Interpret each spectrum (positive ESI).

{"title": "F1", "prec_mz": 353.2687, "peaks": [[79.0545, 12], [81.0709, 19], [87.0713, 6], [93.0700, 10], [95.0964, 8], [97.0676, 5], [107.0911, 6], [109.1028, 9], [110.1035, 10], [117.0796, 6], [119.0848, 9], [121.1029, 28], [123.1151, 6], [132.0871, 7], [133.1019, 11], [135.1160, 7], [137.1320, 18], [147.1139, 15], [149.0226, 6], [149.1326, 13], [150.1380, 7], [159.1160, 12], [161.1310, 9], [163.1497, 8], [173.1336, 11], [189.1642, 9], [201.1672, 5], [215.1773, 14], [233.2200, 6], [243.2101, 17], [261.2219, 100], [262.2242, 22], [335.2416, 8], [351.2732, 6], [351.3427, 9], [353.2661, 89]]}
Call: A weak lead: MG 18:3, C21H36O4, [M+H]+. Retention time: 517 s.

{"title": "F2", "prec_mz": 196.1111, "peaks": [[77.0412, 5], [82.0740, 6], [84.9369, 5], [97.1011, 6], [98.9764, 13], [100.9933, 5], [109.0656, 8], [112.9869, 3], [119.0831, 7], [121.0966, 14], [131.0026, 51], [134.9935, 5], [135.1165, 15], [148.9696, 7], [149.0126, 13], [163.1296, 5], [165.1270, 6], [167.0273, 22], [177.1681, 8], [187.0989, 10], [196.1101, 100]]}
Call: Low-mass fragments fit 121.0966 C4H13N2O2+. Retention time: 518 s.

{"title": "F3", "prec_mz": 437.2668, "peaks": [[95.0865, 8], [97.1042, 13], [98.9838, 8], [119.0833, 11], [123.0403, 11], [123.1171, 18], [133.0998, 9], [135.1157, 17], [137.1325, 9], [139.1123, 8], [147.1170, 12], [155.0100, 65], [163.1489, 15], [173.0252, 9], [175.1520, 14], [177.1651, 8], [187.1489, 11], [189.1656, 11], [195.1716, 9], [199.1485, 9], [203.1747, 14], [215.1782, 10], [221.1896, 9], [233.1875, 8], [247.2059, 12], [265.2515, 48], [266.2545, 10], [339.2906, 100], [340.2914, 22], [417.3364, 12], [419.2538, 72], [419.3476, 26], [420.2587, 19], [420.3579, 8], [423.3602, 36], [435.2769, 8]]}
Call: Losses from the precursor: H3PO4 to 339.2906. Likely formula C21H41O7P ([M+H]+, ion C21H42O7P+). Likely class: Glycerophospholipids. Retention time: 519 s.

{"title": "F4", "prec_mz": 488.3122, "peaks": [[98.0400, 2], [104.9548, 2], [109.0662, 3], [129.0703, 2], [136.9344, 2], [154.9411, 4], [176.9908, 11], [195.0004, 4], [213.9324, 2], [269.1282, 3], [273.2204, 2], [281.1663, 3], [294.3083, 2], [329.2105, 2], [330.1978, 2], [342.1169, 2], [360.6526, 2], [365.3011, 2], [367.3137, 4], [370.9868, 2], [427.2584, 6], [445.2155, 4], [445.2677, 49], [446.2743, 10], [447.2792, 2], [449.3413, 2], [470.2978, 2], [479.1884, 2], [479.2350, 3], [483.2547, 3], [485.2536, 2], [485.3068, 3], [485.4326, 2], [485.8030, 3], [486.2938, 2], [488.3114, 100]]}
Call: A weak lead: LPE O-18:1, C23H48NO6P, [M+Na]+. Retention time: 521 s.

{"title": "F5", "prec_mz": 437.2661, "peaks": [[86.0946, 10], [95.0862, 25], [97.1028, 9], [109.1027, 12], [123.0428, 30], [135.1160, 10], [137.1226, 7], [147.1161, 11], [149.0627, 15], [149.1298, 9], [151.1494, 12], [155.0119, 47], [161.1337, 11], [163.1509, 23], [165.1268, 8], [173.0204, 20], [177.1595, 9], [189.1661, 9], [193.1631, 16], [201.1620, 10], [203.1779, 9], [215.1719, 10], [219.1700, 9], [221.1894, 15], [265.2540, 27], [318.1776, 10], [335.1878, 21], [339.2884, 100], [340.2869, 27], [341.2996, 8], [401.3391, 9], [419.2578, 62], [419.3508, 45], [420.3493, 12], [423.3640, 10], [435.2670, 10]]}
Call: Losses from the precursor: H2O to 419.2578, H3PO4 to 339.2884. Low-mass fragments fit 147.1161 C11H15+, 135.1160 C10H15+, 95.0862 C7H11+. Retention time: 521 s.

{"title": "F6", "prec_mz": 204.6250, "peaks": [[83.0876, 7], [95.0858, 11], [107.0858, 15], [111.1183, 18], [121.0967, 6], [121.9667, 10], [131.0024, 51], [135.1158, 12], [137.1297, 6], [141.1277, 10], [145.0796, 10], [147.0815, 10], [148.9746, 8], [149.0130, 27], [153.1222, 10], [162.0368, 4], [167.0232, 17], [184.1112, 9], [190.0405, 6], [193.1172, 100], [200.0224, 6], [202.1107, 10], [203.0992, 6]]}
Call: Unknown. Retention time: 522 s.

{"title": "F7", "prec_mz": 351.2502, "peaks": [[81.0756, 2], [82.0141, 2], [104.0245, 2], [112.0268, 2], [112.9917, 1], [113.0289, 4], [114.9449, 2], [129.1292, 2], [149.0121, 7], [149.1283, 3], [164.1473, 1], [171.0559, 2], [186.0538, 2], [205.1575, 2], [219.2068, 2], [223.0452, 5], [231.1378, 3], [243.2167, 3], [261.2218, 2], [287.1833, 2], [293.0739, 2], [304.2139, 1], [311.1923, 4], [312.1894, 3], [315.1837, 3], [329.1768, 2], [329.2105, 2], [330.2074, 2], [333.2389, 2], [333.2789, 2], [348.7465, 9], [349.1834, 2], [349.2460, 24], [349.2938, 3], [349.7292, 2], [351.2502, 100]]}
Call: Best ion formula, uncertain: C21H35O4+. A better scan would help confirm this. Retention time: 522 s.

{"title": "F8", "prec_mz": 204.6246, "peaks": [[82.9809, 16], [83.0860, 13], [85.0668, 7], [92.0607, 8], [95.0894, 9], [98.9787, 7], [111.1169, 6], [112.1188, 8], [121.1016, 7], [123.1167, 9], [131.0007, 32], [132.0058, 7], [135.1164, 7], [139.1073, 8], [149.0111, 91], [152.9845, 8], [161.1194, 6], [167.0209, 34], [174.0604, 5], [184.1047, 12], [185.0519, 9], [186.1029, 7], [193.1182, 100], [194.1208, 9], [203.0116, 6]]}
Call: Not annotated. Retention time: 523 s.

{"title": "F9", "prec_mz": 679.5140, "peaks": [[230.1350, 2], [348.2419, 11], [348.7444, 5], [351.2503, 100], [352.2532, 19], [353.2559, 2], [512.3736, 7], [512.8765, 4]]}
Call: A weak lead: MG 16:1, C19H36O4, [2M+Na]+. Another ion of the same compound would help confirm this. Retention time: 523 s.

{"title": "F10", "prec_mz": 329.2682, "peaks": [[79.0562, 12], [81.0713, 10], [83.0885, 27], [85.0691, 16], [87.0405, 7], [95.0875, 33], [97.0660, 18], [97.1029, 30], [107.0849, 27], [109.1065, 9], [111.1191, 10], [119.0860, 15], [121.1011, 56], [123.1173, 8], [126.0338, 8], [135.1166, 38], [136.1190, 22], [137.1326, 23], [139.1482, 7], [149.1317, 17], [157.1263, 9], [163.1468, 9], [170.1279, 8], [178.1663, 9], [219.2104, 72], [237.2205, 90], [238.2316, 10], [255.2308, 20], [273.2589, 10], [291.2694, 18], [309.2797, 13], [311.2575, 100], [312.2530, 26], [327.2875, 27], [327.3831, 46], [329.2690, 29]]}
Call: Losses from the precursor: H2O to 311.2575. Likely the lipid MG 16:1 (C19H36O4, [M+H]+). Retention time: 524 s.

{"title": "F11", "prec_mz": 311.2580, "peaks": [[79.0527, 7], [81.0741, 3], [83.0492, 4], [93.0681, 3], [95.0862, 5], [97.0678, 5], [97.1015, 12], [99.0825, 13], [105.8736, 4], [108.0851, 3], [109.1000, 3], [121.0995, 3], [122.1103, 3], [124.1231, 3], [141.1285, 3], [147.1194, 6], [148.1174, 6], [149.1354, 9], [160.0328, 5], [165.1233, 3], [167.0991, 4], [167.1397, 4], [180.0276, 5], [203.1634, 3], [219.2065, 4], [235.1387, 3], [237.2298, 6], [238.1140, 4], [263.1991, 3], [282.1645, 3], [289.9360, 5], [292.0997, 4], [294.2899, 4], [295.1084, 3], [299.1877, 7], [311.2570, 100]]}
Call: Best ion formula, uncertain: C19H35O3+. Retention time: 524 s.

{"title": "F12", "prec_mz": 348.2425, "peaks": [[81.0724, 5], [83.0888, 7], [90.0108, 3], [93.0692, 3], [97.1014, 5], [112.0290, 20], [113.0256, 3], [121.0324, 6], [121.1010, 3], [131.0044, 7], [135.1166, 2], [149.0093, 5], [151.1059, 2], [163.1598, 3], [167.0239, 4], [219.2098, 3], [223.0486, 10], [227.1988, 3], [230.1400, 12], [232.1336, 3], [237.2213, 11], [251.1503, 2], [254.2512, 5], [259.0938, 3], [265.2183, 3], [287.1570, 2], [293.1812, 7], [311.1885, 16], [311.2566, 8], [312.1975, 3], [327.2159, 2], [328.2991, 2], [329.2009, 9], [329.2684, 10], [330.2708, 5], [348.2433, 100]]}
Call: Low-mass fragments fit 135.1166 C10H15+, 121.1010 C9H13+, 97.1014 C7H13+, 93.0692 C7H9+. Retention time: 524 s.

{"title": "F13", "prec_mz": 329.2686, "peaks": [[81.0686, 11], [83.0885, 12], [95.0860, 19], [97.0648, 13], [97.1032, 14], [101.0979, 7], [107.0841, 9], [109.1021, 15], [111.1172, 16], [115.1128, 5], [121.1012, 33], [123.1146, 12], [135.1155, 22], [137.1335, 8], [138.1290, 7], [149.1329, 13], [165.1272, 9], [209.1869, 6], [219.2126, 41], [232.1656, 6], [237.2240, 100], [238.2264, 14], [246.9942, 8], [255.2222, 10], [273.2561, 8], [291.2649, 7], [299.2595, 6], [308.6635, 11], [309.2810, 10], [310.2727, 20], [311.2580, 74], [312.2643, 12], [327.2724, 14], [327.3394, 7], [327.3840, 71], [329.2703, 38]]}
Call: Losses from the precursor: H2O to 311.2580. Likely formula C19H36O4 ([M+H]+, ion C19H37O4+). Retention time: 524 s.

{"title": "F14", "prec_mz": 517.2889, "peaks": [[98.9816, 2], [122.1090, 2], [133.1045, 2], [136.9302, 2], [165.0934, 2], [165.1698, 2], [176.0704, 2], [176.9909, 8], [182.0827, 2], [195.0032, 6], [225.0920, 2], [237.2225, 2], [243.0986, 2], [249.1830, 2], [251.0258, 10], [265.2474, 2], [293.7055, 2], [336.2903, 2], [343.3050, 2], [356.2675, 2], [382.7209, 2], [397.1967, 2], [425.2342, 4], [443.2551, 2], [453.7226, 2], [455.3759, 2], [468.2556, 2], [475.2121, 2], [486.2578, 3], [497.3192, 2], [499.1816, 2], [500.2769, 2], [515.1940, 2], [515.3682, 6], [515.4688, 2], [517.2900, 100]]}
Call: Best ion formula, uncertain: C24H47NaO8P+. Retention time: 526 s.

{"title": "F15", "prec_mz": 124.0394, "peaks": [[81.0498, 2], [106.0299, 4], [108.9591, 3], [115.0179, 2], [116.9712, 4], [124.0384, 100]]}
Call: Losses from the precursor: H2O to 106.0299. Best ion formula, uncertain: C6H6NO2+. Retention time: 526 s.

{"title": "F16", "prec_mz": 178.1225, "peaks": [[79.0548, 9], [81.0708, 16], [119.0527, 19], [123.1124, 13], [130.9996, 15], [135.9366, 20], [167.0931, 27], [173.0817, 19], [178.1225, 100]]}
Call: Best ion formula, uncertain: C11H16NO+. Retention time: 526 s.

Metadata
Organism: Mus musculus
MS platform: maXis
Time: 6 months
Method: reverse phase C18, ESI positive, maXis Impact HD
Genotype: wild type
Strain: C57Bl/6
Extract: ethanol-water (9:1)
Material: feces
Antibiotics: none
Treatment: normal chow diet
Dataset: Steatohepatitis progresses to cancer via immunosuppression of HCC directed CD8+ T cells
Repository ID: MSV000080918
